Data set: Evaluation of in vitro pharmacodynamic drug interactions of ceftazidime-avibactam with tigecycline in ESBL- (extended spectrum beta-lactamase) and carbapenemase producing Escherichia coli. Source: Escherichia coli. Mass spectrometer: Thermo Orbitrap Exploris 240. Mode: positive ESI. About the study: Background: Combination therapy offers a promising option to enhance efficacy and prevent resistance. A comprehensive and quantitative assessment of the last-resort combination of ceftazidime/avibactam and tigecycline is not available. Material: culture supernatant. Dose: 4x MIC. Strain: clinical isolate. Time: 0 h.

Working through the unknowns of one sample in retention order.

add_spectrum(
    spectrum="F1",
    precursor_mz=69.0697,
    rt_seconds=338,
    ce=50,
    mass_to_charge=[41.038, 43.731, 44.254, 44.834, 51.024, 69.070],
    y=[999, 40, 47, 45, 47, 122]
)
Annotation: The ion is C5H9+. A better scan would help confirm this.
Peaks: 41.038 C3H5+ (C2H4 lost); 69.070 C5H9+ (precursor)

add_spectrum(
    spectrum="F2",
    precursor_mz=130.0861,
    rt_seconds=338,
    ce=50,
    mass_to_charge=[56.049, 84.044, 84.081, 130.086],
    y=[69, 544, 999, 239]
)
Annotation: Tentatively Pipecolic acid, O=C(O)C1CCCCN1 (C6H11NO2, [M+H]+).
Peaks: 56.049 C3H6N+ (C3H6O2 lost); 84.044 C4H6NO+ (C2H6O lost); 84.081 C5H10N+ (CH2O2 lost); 130.086 C6H12NO2+ (precursor)
Possible structures for C6H11NO2 [M+H]+ (probability): Pipecolic acid, O=C(O)C1CCCCN1 (70%); not listed (30%)

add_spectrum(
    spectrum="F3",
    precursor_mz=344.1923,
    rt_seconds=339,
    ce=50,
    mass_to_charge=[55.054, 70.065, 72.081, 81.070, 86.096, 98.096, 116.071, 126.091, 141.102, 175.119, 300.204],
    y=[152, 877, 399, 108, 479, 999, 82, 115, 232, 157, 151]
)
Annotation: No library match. Formula candidates: C14H26N5O5+ (score 0.73, explains 88%). If right, neutral C14H25N5O5, [M+H]+. Under C14H26N5O5+: peaks explained: 300.204 C13H26N5O3+, 175.119 C6H15N4O2+, 141.102 C7H13N2O+, 126.091 C7H12NO+, 116.071 C5H10NO2+, 98.096 C6H12N+, 86.096 C5H12N+, 81.070 C6H9+, 72.081 C4H10N+, 70.065 C4H8N+, 55.054 C4H7+. Losses from the precursor: CO2 to 300.204.

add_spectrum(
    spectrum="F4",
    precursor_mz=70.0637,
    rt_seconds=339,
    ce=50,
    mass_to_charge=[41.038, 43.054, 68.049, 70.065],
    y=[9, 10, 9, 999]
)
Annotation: Ion formula probably C4H8N+.
Peaks: 41.038 C3H5+ (CH3N lost); 43.054 C3H7+ (HCN lost); 70.065 C4H8N+ (precursor)

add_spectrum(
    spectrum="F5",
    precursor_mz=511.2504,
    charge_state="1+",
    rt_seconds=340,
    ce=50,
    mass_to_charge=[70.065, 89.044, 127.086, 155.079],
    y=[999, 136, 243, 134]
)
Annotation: The ion is C22H35N6O8+. Class: Polypeptides. A better scan would help confirm this.
Peaks: 70.065 C4H8N+; 127.086 C6H11N2O+

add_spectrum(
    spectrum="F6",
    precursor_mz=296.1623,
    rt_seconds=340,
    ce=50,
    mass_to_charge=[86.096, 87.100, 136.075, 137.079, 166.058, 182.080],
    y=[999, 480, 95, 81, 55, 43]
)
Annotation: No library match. Formula: undetermined. Fragments with one fitting formula: 136.075 C8H10NO+, 86.096 C5H12N+. The spectrum may be mixed.

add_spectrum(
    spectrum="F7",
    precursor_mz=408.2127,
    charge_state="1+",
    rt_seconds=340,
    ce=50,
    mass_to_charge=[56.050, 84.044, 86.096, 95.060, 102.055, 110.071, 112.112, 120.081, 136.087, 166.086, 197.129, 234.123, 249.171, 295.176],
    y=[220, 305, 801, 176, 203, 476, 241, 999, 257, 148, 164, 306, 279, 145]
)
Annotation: Likely formula C20H29N3O6 ([M+H]+, ion C20H30N3O6+).
Peaks: 56.050 C3H6N+; 84.044 C4H6NO+; 86.096 C5H12N+; 95.060 C5H7N2+; 102.055 C4H8NO2+; 110.071 C5H8N3+; 112.112 C7H14N+; 120.081 C8H10N+; 136.087 C7H10N3+; 166.086 C9H12NO2+; 197.129 C10H17N2O2+; 234.123 C12H16N3O2+ (C8H14O4 lost); 249.171 C15H23NO2+•
Possible structures for C20H29N3O6 [M+H]+ (probability): Glu-Leu-Phe, CC(C)CC(NC(=O)C(N)CCC(=O)O)C(=O)NC(Cc1ccccc1)C(=O)O (16%); Glu-Ile-Phe, CCC(C)C(NC(=O)C(N)CCC(=O)O)C(=O)NC(Cc1ccccc1)C(=O)O (11%); not listed (73%)

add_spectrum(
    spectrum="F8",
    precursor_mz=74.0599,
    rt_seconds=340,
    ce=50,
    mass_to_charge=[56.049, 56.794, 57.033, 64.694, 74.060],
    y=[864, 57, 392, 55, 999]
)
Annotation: The ion is C3H8NO+. Possibly formed in the source. The spectrum may be mixed.
Peaks: 56.049 C3H6N+ (H2O lost); 57.033 C3H5O+ (NH3 lost); 74.060 C3H8NO+ (precursor)
